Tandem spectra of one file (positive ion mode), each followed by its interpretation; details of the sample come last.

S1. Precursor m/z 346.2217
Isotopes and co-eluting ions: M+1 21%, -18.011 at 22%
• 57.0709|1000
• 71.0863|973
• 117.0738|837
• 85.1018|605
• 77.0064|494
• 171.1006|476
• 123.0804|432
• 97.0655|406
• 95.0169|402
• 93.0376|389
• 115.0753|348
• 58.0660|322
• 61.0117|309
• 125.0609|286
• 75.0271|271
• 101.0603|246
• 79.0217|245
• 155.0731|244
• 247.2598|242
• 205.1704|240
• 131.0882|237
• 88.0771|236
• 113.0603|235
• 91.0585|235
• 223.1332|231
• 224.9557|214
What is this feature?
Tentative composition C17H32NO6+. A better scan would help confirm this. Estimated probability 0.77. tR 9.5 min. Collision energy 30.

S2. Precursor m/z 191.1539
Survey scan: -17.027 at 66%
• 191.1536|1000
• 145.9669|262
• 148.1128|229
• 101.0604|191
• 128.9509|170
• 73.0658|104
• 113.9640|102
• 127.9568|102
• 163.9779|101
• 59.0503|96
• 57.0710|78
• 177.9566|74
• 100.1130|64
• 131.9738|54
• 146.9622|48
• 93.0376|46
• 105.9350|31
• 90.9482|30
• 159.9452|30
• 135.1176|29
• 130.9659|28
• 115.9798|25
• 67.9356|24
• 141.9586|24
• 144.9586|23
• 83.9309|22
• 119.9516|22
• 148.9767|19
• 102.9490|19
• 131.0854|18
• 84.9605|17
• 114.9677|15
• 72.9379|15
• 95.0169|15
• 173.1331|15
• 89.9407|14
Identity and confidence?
Tentative composition C12H19N2+. The call may need more than this one scan. tR 9.5 min. Collision energy 30.

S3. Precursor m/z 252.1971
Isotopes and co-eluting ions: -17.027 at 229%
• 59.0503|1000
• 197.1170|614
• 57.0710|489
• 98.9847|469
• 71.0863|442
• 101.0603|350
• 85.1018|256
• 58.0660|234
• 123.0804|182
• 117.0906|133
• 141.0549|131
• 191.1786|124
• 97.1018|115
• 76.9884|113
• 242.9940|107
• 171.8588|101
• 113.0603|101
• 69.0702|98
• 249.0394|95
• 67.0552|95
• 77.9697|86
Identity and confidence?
Small ions: 101.0603 C5H9O2+, 97.1018 C7H13+, 85.1018 C6H13+, 71.0863 C5H11+, 58.0660 C3H8N+. tR 9.5 min. Collision energy 30.

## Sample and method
Organism or sample type: Homo sapiens
Mass spectrometer: Agilent 6545 QTOF
Strain: MDA-MB-231
Genotype: KDM2B knockdown (shKDM2B)
Material: breast cancer cells
Extract: 80% methanol
Run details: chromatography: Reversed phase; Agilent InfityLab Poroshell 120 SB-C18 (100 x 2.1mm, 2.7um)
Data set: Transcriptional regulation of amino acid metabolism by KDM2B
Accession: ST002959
